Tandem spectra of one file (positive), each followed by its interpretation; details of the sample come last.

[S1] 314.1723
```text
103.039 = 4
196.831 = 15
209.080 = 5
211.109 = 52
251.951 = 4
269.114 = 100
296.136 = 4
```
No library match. Candidate ion formulas, none certain: C14H24N3O5+, score 0.78. The first would be C14H23N3O5 as [M+H]+. Under C14H24N3O5+: peaks explained: 269.114 C12H17N2O5+, 211.109 C10H15N2O3+, 103.039 C4H7O3+. Mass differences fit C2H7N to 269.114. Eluted at 0.4 min.

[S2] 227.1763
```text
83.086 = 7 C6H11+
100.112 = 100 C6H14N+
109.101 = 12 C8H13+
121.101 = 5 C9H13+
123.081 = 13 C8H11O+
125.097 = 14 C8H13O+
195.065 = 5
209.168 = 20
210.186 = 34
227.176 = 59 C12H23N2O2+ (precursor)
```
Likely formula C12H22N2O2 ([M+H]+, ion C12H23N2O2+). Estimated probability 0.70. Eluted at 0.5 min.
Possible structures for C12H22N2O2 [M+H]+ (probability): 1,8-diazacyclotetradecane-2,7-dione, O=C1CCCCC(=O)NCCCCCCN1: 0.16; something else: 0.84

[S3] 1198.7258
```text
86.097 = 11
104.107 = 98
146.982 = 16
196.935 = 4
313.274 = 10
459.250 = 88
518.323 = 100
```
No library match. No formula scored well. By mass alone: 104.107 C5H14NO+, 86.097 C5H12N+. Often a marker: 104.107 (choline); isomers are possible. Eluted at 1.4 min.

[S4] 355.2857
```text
81.070 = 74 C6H9+
83.086 = 31 C6H11+
95.086 = 61 C7H11+
109.101 = 54 C8H13+
121.102 = 32 C9H13+
123.117 = 34 C9H15+
161.133 = 32 C12H17+
245.227 = 89 C18H29+
263.238 = 100 C18H31O+
337.275 = 53 C21H37O3+
```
Likely formula C21H38O4 ([M+H]+, ion C21H39O4+). Estimated probability 0.95. Eluted at 2.3 min.

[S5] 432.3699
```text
80.948 = 4
93.070 = 4
107.086 = 56 C8H11+
119.086 = 7 C9H11+
123.117 = 100 C9H15+
135.081 = 4
151.112 = 23 C10H15O+
157.074 = 4
169.123 = 55 C10H17O2+
199.852 = 7
```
Tentative composition C24H50NO5+. This spectrum alone may not be enough to confirm it. Estimated probability 0.58. Eluted at 2.3 min.
Possible structures for C24H46O5 [M+NH4]+ (probability): 2-[2-(2-hydroxyethoxy)ethoxy]ethyl (Z)-octadec-9-enoate, CCCCCCCCC=CCCCCCCCC(=O)OCCOCCOCCO: 0.27; something else: 0.73

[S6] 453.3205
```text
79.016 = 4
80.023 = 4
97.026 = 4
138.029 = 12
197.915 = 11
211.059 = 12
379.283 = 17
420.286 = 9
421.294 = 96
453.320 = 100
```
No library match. Candidate ion formulas, none certain: C24H46NaO6+, score 0.10. Mass differences fit CH4O to 421.294. Eluted at 3.3 min.

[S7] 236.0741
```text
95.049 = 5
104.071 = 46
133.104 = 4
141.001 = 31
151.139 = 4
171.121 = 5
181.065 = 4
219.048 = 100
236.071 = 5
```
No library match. No formula scored well. Mass differences fit NH3 to 219.048. By mass alone: 104.071 C4H10NO2+, 95.049 C6H7O+. Eluted at 6.6 min.

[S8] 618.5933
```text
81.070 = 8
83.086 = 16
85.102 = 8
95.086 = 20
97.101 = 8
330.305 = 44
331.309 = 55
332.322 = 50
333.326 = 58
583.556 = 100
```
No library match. No formula scored well. Mass differences fit H2O + NH3 to 583.556. By mass alone: 97.101 C7H13+, 95.086 C7H11+, 85.102 C6H13+, 83.086 C6H11+, 81.070 C6H9+. Eluted at 7.0 min.

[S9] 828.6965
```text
252.270 = 17 C17H34N+
264.270 = 100 C18H34N+
282.281 = 5
292.302 = 7 C20H38N+
618.617 = 6
630.620 = 31 C42H80NO2+
632.634 = 5 C42H82NO2+
648.630 = 13 C42H82NO3+
810.684 = 9 C48H92NO8+
```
Likely formula C48H93NO9 ([M+H]+, ion C48H94NO9+). Class: Sphingolipids. Estimated probability 0.96. Eluted at 7.6 min.

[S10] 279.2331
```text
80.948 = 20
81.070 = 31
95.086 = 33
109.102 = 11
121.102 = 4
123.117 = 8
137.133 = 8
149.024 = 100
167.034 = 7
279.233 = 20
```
Composition C18H31O2+; not identified further. Much of the strong signal is not assigned to this ion. Eluted at 8.2 min.

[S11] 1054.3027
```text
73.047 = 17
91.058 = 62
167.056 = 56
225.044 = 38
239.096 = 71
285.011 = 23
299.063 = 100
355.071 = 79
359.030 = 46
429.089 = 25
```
Likely siloxane background ion. Estimated probability 0.95. Eluted at 9.0 min.

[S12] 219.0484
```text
77.039 = 8 C6H5+ phenyl
82.945 = 55
89.060 = 2
90.977 = 15
95.049 = 66 C6H7O+
105.045 = 18
141.001 = 100 C6H5O2S+ from *S(=O)(=O)c1ccccc1
219.048 = 99 C12H11O2S+ (precursor)
```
Likely Diphenylsulfone, O=S(=O)(c1ccccc1)c1ccccc1 (C12H10O2S, [M+H]+). Class: Benzene and substituted derivatives. Estimated probability 0.86. Eluted at 10.4 min.
Possible structures for C12H10O2S [M+H]+ (probability): Diphenylsulfone, O=S(=O)(c1ccccc1)c1ccccc1: 0.86; something else: 0.14

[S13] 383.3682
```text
81.070 = 24 C6H9+
88.112 = 82
95.086 = 21 C7H11+
109.102 = 20 C8H13+
123.117 = 12 C9H15+
135.117 = 26 C10H15+
147.117 = 38 C11H15+
161.133 = 30 C12H17+
175.149 = 14 C13H19+
383.370 = 100 C28H47+ (precursor)
```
Composition C28H47+; not identified further. Class: Steroids and steroid derivatives. Estimated probability 1.00. Eluted at 11.2 min.
Possible structures (probability): Campesterol, CC(C)C(C)CCC(C)C1CCC2C3CC=C4CC(O)CCC4(C)C3CCC12C as [M+H-H2O]+: 0.30; 6alpha-hydroxycampestanol, CC(C)C(C)CCC(C)C1CCC2C3CC(O)C4CC(O)CCC4(C)C3CCC12C as [M+H-2H2O]+: 0.04; something else: 0.66

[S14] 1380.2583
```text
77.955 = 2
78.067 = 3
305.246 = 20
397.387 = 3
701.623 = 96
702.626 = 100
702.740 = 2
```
Composition C94H164NaO4+; not identified further. Another ion of the same compound would help confirm this. Much of the strong signal is not assigned to this ion. Eluted at 11.3 min.

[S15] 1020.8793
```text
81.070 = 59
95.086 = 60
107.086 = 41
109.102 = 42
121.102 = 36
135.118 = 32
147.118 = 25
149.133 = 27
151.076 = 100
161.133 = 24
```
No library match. No formula scored well. By mass alone: 161.133 C12H17+, 151.076 C9H11O2+, 149.133 C11H17+, 147.118 C11H15+, 135.118 C10H15+, 121.102 C9H13+, 109.102 C8H13+, 107.086 C8H11+, 95.086 C7H11+, 81.070 C6H9+. Eluted at 11.3 min.

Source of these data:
Source: Homo sapiens
Mass spectrometer: Thermo Q Exactive Plus Orbitrap
Preparation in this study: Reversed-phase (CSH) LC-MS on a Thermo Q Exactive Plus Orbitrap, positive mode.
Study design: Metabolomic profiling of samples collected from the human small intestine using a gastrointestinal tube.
Project: ST001794 GI tube dataset CSHpos
MassIVE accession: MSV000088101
